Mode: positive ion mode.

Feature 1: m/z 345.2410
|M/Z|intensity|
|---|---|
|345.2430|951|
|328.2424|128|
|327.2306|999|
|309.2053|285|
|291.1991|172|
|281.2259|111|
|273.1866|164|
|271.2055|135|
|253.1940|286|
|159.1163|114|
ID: Ion formula probably C22H33O3+. (p = 0.85). Observed at 4.1 min.
Peak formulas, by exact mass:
- m/z 159.1163 C12H15+
- m/z 253.1940 C19H25+ (C3H8O3 lost)
- m/z 271.2055 C19H27O+ (C3H6O2 lost)
- m/z 281.2259 C21H29+ (CH2O2 + H2O lost)
- m/z 327.2306 C22H31O2+ (H2O lost)
- m/z 345.2430 C22H33O3+ (precursor)

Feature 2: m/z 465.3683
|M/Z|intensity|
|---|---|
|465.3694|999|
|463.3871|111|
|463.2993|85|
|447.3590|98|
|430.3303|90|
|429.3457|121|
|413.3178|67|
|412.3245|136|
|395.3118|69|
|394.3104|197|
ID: Tentatively 1,3-diaminopropane-CA, CC(CCC(=O)NCCCN)C1CCC2C3C(O)CC4CC(O)CCC4(C)C3CC(O)C12C or a related isomer (C27H48N2O4, [M+H]+). (p = 0.58). Observed at 4.1 min.
Ranked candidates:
- CC(CCC(=O)NC1CC1)C1CCC2C3C(O)CC4CC(O)CCC4(C)C3CC(O)C12C as [M+NH4]+, p=0.21
- 1,3-diaminopropane-CA, CC(CCC(=O)NCCCN)C1CCC2C3C(O)CC4CC(O)CCC4(C)C3CC(O)C12C as [M+H]+, p=0.17
- C=CCNC(=O)CCC(C)C1CCC2C3C(O)CC4CC(O)CCC4(C)C3CC(O)C12C as [M+NH4]+, p=0.05
- CNCCNC(=O)CCC(C)C1CCC2C3C(O)CC4CC(O)CCC4(C)C3CC(O)C12C as [M+H]+, p=0.04
- none of these, p=0.53
Peak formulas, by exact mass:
- m/z 394.3104 C27H40NO+ (H9NO3 lost)
- m/z 413.3178 C26H41N2O2+ (CH8O2 lost)
- m/z 429.3457 C27H45N2O2+ (2 H2O lost)
- m/z 430.3303 C27H44NO3+ (H2O + NH3 lost)
- m/z 447.3590 C27H47N2O3+ (H2O lost)
- m/z 465.3694 C27H49N2O4+ (precursor)

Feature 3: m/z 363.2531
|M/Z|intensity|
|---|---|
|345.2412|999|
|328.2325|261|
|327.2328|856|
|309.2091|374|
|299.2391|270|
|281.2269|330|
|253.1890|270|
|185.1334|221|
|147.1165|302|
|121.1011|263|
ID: The ion is C22H35O4+. Observed at 4.1 min.

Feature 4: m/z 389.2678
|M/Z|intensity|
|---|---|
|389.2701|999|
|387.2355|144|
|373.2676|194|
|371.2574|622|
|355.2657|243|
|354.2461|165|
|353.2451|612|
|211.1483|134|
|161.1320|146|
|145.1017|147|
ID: The ion is C24H37O4+. Observed at 4.1 min.

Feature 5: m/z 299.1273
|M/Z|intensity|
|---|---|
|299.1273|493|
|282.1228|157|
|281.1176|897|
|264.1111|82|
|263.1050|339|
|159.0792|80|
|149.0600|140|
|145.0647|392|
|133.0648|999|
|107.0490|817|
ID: [M+H]+ of C18H18O4, probably Enterolactone, O=C1OCC(Cc2cccc(O)c2)C1Cc1cccc(O)c1. (p = 0.87). Observed at 4.1 min.
Ranked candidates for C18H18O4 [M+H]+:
- Enterolactone, O=C1OCC(Cc2cccc(O)c2)C1Cc1cccc(O)c1, p=0.87
- none of these, p=0.13
Peak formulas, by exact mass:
- m/z 107.0490 C7H7O+
- m/z 133.0648 C9H9O+
- m/z 145.0647 C10H9O+
- m/z 149.0600 C9H9O2+
- m/z 281.1176 C18H17O3+ (H2O lost)
- m/z 299.1273 C18H19O4+ (precursor)

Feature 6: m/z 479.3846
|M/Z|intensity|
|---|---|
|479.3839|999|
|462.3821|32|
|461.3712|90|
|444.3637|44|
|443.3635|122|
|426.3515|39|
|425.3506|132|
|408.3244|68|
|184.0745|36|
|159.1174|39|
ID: Tentatively Putrescine-CA, CC(CCC(=O)NCCCCN)C1CCC2C3C(O)CC4CC(O)CCC4(C)C3CC(O)C12C or a related isomer (C28H50N2O4, [M+H]+). Observed at 4.2 min.

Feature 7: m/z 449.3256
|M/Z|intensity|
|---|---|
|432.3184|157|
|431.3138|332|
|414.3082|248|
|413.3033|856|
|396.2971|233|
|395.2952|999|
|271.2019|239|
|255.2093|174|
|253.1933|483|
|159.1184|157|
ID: The ion is C27H45O5+. A better scan would help confirm this. Observed at 4.2 min.

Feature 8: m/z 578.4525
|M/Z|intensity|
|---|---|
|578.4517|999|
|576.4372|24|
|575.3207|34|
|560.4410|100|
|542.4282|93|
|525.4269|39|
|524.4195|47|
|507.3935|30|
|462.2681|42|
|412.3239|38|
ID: Ion formula probably C33H60N3O5+. Observed at 4.2 min.

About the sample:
Mass spectrometer: maXis
Run details: run type: pooled QC
Dataset: CalTech murine model autism study
MassIVE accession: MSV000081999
